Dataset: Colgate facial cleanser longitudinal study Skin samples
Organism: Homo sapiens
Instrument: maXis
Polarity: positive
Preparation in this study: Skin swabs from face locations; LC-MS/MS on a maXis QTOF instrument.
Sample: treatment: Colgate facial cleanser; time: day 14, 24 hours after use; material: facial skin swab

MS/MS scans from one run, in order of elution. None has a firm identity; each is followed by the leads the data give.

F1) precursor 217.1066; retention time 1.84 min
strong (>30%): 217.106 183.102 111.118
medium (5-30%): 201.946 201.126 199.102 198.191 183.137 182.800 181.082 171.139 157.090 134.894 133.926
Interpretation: Ion formula probably C10H17O5+. Another ion of the same compound would help confirm this.

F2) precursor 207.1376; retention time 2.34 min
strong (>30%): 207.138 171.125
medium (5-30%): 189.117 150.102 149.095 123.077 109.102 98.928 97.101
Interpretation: Ion formula probably C13H19O2+.

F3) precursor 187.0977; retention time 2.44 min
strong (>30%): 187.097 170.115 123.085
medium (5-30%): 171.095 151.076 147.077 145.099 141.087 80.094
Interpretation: Ion formula probably C9H15O4+. A better scan would help confirm this. Much of the strong signal is not assigned to this ion.

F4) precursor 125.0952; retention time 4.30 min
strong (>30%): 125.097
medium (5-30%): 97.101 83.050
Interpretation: Ion formula probably C8H13O+. A better scan would help confirm this.

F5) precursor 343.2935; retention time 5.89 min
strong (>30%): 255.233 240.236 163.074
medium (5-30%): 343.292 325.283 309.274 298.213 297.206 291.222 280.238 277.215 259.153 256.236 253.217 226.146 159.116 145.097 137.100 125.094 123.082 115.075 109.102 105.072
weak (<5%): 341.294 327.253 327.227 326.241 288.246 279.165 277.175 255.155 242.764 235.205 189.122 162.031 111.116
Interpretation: Ion formula probably C19H39N2O3+.
Peaks: 109.102 = C8H13+; 111.116 = C8H15+; 115.075 = C6H11O2+; 145.097 = C6H13N2O2+; 159.116 = C12H15+; 163.074 = C10H11O2+; 253.217 = C16H29O2+; 255.233 = C16H31O2+; 325.283 = C19H37N2O2+; 343.292 = precursor

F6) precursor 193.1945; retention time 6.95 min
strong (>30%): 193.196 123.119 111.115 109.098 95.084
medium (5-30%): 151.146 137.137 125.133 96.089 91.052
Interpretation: Composition C14H25+; not identified further. Much of the strong signal is not assigned to this ion.

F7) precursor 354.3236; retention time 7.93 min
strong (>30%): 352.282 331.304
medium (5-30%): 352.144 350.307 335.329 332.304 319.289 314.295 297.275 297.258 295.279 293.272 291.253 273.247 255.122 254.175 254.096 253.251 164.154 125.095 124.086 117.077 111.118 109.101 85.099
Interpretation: Small ions: 111.118 C8H15+, 109.101 C8H13+.

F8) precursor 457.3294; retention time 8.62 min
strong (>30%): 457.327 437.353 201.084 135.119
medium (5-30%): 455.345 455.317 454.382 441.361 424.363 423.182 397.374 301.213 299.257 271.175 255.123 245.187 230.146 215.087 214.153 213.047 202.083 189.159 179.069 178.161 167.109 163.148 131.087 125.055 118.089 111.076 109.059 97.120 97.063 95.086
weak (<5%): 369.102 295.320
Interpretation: Small ions: 163.148 C12H19+, 131.087 C10H11+, 95.086 C7H11+.

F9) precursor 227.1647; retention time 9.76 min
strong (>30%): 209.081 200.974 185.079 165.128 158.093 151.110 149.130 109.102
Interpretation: Ion formula probably C13H23O3+. A better scan would help confirm this.
